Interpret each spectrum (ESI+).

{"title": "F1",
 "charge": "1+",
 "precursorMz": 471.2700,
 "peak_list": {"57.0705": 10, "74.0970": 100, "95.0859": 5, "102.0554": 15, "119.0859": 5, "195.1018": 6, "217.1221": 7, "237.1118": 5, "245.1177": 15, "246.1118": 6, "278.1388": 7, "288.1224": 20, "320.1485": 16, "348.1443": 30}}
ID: Small ions: 119.0859 C9H11+, 102.0554 C4H8NO2+, 74.0970 C4H12N+. It comes off at 8.4 min.

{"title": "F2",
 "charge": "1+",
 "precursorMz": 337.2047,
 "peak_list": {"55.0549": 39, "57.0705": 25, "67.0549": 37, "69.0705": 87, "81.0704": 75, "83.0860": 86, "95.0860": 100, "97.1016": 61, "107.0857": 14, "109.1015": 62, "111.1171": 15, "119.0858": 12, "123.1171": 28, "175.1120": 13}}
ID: Small ions: 123.1171 C9H15+, 119.0858 C9H11+, 111.1171 C8H15+, 109.1015 C8H13+, 107.0857 C8H11+, 97.1016 C7H13+, 95.0860 C7H11+, 83.0860 C6H11+, 81.0704 C6H9+, 69.0705 C5H9+. Tentative formulas, best first: C16H33O5S+ (78% of fragment height). It comes off at 8.7 min.

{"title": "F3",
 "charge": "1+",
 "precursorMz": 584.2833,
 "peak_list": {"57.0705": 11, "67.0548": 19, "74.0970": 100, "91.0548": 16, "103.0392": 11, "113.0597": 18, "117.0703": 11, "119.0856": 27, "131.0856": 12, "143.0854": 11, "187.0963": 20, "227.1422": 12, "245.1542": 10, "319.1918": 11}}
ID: Small ions: 143.0854 C11H11+, 131.0856 C10H11+, 119.0856 C9H11+, 117.0703 C9H9+, 113.0597 C6H9O2+, 103.0392 C4H7O3+, 91.0548 C7H7+, 74.0970 C4H12N+, 67.0548 C5H7+. Often a marker: 91.0548 (benzyl or tropylium); isomers are possible. It comes off at 6.9 min.

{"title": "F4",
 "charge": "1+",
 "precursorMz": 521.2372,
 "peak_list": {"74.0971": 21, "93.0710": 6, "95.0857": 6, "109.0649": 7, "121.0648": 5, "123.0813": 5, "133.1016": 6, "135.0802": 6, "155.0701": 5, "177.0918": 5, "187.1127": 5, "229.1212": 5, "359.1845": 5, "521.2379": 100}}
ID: Mass differences fit C6H10O5 to 359.1845. Small ions: 133.1016 C10H13+, 121.0648 C8H9O+, 109.0649 C7H9O+, 95.0857 C7H11+. It comes off at 7.7 min.

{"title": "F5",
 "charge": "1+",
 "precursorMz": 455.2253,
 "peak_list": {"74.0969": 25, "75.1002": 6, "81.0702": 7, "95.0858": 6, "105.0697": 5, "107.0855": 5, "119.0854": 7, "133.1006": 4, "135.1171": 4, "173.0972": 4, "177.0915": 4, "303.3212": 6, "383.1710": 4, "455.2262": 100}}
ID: Small ions: 135.1171 C10H15+, 119.0854 C9H11+, 107.0855 C8H11+, 105.0697 C8H9+, 95.0858 C7H11+, 81.0702 C6H9+, 74.0969 C4H12N+. It comes off at 8.1 min.

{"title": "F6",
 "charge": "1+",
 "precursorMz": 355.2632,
 "peak_list": {"74.0969": 17, "81.0702": [20, "C6H9+"], "93.0701": [19, "C7H9+"], "95.0856": [20, "C7H11+"], "105.0701": [21, "C8H9+"], "107.0858": [21, "C8H11+"], "119.0856": [23, "C9H11+"], "121.1011": [18, "C9H13+"], "133.1008": [19, "C10H13+"], "145.1009": [32, "C11H13+"], "147.1168": [16, "C11H15+"], "159.1160": 17, "213.1632": 21, "355.2638": [100, "C24H35O2+ precursor"]}}
ID: Likely formula C24H38O4 ([M+H-2H2O]+, ion C24H35O2+). Class: Steroids and steroid derivatives. It comes off at 8.2 min.
Chance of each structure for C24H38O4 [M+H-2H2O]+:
Apocholic acid, CC(CCC(=O)O)C1CCC2=C3CCC4CC(O)CCC4(C)C3CC(O)C21C 19%
CC(CCC(=O)O)C1CCC2C3C(O)CC4CCC=CC4(C)C3CC(O)C12C 11%
none of these 70%

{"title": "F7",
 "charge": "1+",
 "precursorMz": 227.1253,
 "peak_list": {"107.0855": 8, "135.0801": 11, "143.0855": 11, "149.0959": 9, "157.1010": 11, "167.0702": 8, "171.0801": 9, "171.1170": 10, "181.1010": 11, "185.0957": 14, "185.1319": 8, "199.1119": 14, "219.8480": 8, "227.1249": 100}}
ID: Tentative composition C10H20NaO4+. The call may need more than this one scan. It comes off at 6.4 min.

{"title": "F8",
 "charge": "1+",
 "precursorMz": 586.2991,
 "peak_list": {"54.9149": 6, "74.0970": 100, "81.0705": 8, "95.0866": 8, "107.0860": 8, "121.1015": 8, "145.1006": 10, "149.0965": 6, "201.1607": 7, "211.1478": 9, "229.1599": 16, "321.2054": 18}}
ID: Small ions: 149.0965 C10H13O+, 121.1015 C9H13+, 107.0860 C8H11+, 81.0705 C6H9+, 74.0970 C4H12N+. It comes off at 7.9 min.

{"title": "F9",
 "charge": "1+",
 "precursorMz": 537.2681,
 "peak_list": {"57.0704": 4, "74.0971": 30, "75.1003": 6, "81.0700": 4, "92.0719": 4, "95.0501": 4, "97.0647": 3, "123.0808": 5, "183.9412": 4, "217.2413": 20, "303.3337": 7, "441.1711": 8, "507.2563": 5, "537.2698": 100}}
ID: Small ions: 123.0808 C8H11O+, 97.0647 C6H9O+, 81.0700 C6H9+, 57.0704 C4H9+. It comes off at 8.0 min.

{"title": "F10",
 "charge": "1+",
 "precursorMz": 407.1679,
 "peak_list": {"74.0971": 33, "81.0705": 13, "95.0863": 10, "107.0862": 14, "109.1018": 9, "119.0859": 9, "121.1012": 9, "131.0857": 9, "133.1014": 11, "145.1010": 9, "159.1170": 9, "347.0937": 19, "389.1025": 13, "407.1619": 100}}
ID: Small ions: 159.1170 C12H15+, 133.1014 C10H13+, 131.0857 C10H11+, 121.1012 C9H13+, 119.0859 C9H11+, 109.1018 C8H13+, 107.0862 C8H11+, 81.0705 C6H9+, 74.0971 C4H12N+. It comes off at 8.6 min.

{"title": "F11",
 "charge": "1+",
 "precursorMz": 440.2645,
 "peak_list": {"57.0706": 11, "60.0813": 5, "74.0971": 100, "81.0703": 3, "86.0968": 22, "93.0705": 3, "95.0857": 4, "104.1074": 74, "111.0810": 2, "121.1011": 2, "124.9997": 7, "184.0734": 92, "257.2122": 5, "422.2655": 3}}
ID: Tentative formulas, best first: C23H38NO7+ (75% of fragment height). Assuming C23H38NO7+: fragments: 257.2122 C15H29O3+, 57.0706 C4H9+. It comes off at 8.1 min.

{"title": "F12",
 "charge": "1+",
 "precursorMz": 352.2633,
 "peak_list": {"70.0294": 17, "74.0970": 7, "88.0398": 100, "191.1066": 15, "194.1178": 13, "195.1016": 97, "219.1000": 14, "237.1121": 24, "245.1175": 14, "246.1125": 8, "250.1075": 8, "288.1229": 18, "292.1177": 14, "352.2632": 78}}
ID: Small ions: 88.0398 C3H6NO2+, 74.0970 C4H12N+, 70.0294 C3H4NO+. It comes off at 6.7 min.

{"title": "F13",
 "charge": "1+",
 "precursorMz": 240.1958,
 "peak_list": {"55.0549": [28, "C4H7+"], "57.0705": [76, "C4H9+"], "67.0552": [28, "C5H7+"], "69.0705": [57, "C5H9+"], "71.0862": [44, "C5H11+"], "83.0497": [30, "C5H7O+"], "85.1013": [44, "C6H13+"], "95.0857": [100, "C7H11+"], "109.1012": [49, "C8H13+"], "135.1169": [33, "C10H15+"], "165.0547": 35, "183.1740": [52, "C12H23O+"], "194.1911": [27, "C13H24N+"], "219.0963": 67}}
ID: [M+H-H2O]+ of C14H27NO3; a weak lead is N-Lauroylglycine, CCCCCCCCCCCC(=O)NCC(=O)O or something close to it. Class: Carboxylic acids and derivatives. It comes off at 7.5 min.
Chance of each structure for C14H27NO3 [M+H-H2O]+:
N-Lauroylglycine, CCCCCCCCCCCC(=O)NCC(=O)O 61%
none of these 39%

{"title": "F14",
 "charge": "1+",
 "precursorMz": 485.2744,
 "peak_list": {"74.0969": 48, "79.0548": [53, "C6H7+"], "81.0703": [62, "C6H9+"], "91.0547": [91, "C7H7+"], "93.0704": [53, "C7H9+"], "105.0703": [73, "C8H9+"], "119.0856": [57, "C9H11+"], "121.1014": [58, "C9H13+"], "131.0858": [56, "C10H11+"], "133.1012": [100, "C10H13+"], "145.1012": [51, "C11H13+"], "147.1167": [78, "C11H15+"], "171.1170": [52, "C13H15+"], "213.1636": [55, "C16H21+"]}}
ID: A weak lead: MGMG 16:4, C25H40O9, [M+H]+. It comes off at 8.7 min.

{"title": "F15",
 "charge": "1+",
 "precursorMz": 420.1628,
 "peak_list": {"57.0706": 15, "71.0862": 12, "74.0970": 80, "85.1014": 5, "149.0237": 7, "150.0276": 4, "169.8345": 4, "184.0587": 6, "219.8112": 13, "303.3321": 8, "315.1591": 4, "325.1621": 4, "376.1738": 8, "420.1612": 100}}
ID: Mass differences fit CO2 to 376.1738. Small ions: 85.1014 C6H13+, 74.0970 C4H12N+. Tentative formulas, best first: C19H27NNaO8+ (52% of fragment height). It comes off at 8.4 min.

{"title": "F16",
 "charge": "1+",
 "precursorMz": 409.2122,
 "peak_list": {"74.0971": [13, "C4H12N+"], "81.0703": 3, "119.0856": [6, "C9H11+"], "120.0810": [100, "C8H10N+"], "121.1008": [4, "C9H13+"], "123.0798": [4, "C8H11O+"], "133.1005": 4, "145.1013": [4, "C11H13+"], "157.1012": [4, "C12H13+"], "176.1065": [7, "C11H14NO+"], "206.1177": [34, "C12H16NO2+"], "211.1116": 4, "219.1143": [8, "C12H15N2O2+"], "227.1435": 4}}
ID: Tentative composition C24H29N2O4+. It comes off at 8.2 min.

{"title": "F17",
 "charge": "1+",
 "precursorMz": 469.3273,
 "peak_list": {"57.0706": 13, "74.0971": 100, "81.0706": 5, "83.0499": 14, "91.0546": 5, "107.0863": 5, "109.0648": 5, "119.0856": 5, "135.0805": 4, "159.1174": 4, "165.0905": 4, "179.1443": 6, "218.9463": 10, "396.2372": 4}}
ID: Small ions: 119.0856 C9H11+, 74.0971 C4H12N+. Tentative formulas, best first: C25H45N2O6+ (46% of fragment height). It comes off at 7.4 min.

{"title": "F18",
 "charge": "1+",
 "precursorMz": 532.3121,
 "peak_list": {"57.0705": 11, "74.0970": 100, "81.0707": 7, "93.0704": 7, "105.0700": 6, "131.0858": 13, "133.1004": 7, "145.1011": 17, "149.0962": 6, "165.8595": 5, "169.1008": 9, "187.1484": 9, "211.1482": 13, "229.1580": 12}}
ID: Small ions: 149.0962 C10H13O+, 145.1011 C11H13+, 131.0858 C10H11+, 105.0700 C8H9+, 93.0704 C7H9+, 74.0970 C4H12N+. Tentative formulas, best first: C26H46NO10+ (60% of fragment height). It comes off at 8.0 min.

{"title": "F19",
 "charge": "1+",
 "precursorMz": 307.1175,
 "peak_list": {"85.0290": [9, "C4H5O2+"], "87.0446": [15, "C4H7O2+"], "119.0855": [10, "C9H11+"], "145.1009": [12, "C11H13+"], "159.1174": [10, "C12H15+"], "161.0600": [21, "C10H9O2+"], "173.0963": [11, "C12H13O+"], "187.1118": [16, "C13H15O+"], "189.0546": [100, "C11H9O3+"], "201.1278": [11, "C14H17O+"], "221.0807": [41, "C12H13O4+"], "229.1225": [12, "C15H17O2+"], "247.0596": 36, "275.0908": 14}}
ID: Tentative composition C16H19O6+. It comes off at 6.7 min.

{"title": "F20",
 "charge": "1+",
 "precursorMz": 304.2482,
 "peak_list": {"56.0502": [20, "C3H6N+"], "57.0706": [8, "C4H9+"], "81.0702": [7, "C6H9+"], "86.0605": [22, "C4H8NO+"], "95.0856": [7, "C7H11+"], "104.0710": [100, "C4H10NO2+"], "109.1013": [6, "C8H13+"], "122.0815": [16, "C4H12NO3+"], "184.1197": 6, "218.2028": 20, "241.2355": 28, "242.2391": 26, "243.2415": 76, "258.1559": 6}}
ID: Likely formula C16H33NO4 ([M+H]+, ion C16H34NO4+). It comes off at 7.1 min.
Chance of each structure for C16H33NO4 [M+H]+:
N-(2,3,4-trihydroxybutyl)dodecanamide, CCCCCCCCCCCC(=O)NCC(O)C(O)CO 10%
N-[1,3-dihydroxy-2-(hydroxymethyl)propan-2-yl]dodecanamide, CCCCCCCCCCCC(=O)NC(CO)(CO)CO 8%
[2-amino-3-hydroxy-2-(hydroxymethyl)propyl] dodecanoate, CCCCCCCCCCCC(=O)OCC(N)(CO)CO 4%
none of these 78%

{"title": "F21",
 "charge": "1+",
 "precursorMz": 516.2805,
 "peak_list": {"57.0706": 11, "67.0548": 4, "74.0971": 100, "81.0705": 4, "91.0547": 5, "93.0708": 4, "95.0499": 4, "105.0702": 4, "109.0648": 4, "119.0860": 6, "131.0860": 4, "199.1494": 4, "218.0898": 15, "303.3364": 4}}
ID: Small ions: 119.0860 C9H11+, 91.0547 C7H7+, 74.0971 C4H12N+. It comes off at 7.2 min.

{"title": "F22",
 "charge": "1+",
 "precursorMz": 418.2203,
 "peak_list": {"57.0705": [4, "C4H9+"], "58.0660": [2, "C3H8N+"], "74.0970": [39, "C4H12N+"], "93.0708": [2, "C7H9+"], "95.0860": [2, "C7H11+"], "105.0701": [2, "C8H9+"], "107.0854": [2, "C8H11+"], "109.0659": [2, "C7H9O+"], "119.0855": [2, "C9H11+"], "159.1172": [2, "C12H15+"], "223.8060": 4, "236.1500": [4, "C10H22NO5+"], "320.1053": 2, "418.2206": [100, "C21H33NNaO6+ precursor"]}}
ID: Tentative composition C21H33NNaO6+. This ion alone may not settle the call. It comes off at 7.6 min.

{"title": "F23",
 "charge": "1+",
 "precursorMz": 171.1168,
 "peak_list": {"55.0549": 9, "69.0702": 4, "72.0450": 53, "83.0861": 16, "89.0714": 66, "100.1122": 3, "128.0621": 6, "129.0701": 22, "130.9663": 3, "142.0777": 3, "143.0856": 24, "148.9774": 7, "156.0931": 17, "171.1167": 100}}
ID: The ion is C13H15+. May be an in-source fragment. It comes off at 8.7 min.

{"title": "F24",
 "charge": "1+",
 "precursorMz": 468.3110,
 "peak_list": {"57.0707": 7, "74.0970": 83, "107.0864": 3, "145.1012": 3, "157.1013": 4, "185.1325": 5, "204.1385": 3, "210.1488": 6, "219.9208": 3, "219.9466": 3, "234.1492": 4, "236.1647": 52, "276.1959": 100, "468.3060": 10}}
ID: Tentative formulas, best first: C29H42NO4+ (80% of fragment height). If right, neutral C29H41NO4, [M+H]+. Assuming C29H42NO4+: main product ions: 276.1959 C17H26NO2+, 236.1647 C14H22NO2+, 210.1488 C12H20NO2+, 185.1325 C14H17+, 74.0970 C4H12N+, 57.0707 C4H9+. It comes off at 6.5 min.

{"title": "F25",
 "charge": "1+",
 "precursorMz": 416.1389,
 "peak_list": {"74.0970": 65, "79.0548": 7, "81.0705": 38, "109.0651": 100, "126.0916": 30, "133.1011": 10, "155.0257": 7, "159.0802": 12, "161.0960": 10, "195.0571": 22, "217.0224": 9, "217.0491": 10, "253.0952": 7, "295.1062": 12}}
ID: Small ions: 161.0960 C11H13O+, 133.1011 C10H13+, 126.0916 C7H12NO+, 109.0651 C7H9O+, 81.0705 C6H9+, 79.0548 C6H7+, 74.0970 C4H12N+. It comes off at 8.3 min.

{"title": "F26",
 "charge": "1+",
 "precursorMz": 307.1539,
 "peak_list": {"141.0548": [41, "C7H9O3+"], "145.1013": [35, "C11H13+"], "151.0754": [100, "C9H11O2+"], "159.1166": [48, "C12H15+"], "173.0958": [38, "C12H13O+"], "187.1120": [49, "C13H15O+"], "189.1274": [40, "C13H17O+"], "201.0918": [37, "C13H13O2+"], "201.1272": [40, "C14H17O+"], "207.1375": [37, "C13H19O2+"], "229.1223": [46, "C15H17O2+"], "231.1382": [70, "C15H19O2+"], "249.1482": [39, "C15H21O3+"], "307.1532": [59, "C17H23O5+ precursor"]}}
ID: Likely formula C17H22O5 ([M+H]+, ion C17H23O5+). This scan alone may not settle the call. It comes off at 6.3 min.
Chance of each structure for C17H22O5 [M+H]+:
Tenulin, CC1CC2OC(=O)C3(C)C2C(OC3(C)O)C2(C)C(=O)C=CC12 8%
Arnicolide A, CC(=O)OC1C2C(CC(C)C3C=CC(=O)C31C)OC(=O)C2C 3%
none of these 89%

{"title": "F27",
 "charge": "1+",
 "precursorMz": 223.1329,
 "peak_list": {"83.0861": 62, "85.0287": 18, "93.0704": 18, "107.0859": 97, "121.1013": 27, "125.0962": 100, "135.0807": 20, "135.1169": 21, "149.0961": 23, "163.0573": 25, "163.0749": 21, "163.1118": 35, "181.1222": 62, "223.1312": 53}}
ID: Mass differences fit C2H2O to 181.1222, C2H4O2 to 163.1118. Small ions: 163.1118 C11H15O+, 149.0961 C10H13O+, 135.1169 C10H15+, 135.0807 C9H11O+, 125.0962 C8H13O+, 121.1013 C9H13+, 107.0859 C8H11+, 93.0704 C7H9+, 85.0287 C4H5O2+, 83.0861 C6H11+. It comes off at 7.2 min.

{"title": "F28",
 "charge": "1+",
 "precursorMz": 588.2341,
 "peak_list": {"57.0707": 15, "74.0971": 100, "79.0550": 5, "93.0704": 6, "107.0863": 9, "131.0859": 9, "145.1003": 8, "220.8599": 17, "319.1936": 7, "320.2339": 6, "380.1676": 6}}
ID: Small ions: 131.0859 C10H11+, 107.0863 C8H11+, 93.0704 C7H9+, 74.0971 C4H12N+. Tentative formulas, best first: C32H34N3O8+ (60% of fragment height). It comes off at 8.1 min.

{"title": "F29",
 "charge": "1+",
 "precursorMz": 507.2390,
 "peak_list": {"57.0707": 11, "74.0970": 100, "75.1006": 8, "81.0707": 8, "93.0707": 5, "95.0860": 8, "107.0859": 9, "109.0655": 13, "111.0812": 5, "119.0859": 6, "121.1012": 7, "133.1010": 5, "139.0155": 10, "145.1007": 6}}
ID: Small ions: 121.1012 C9H13+, 119.0859 C9H11+, 109.0655 C7H9O+, 107.0859 C8H11+, 95.0860 C7H11+, 74.0970 C4H12N+. It comes off at 8.3 min.

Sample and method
Source given for the study: environmental samples
Instrument: Q Exactive HF
Preparation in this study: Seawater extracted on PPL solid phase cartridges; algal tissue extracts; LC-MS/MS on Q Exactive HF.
Material: seawater dissolved organic matter
Setting: kelp forest site 1
Extract: PPL solid phase extraction
Water position: Benthos
Data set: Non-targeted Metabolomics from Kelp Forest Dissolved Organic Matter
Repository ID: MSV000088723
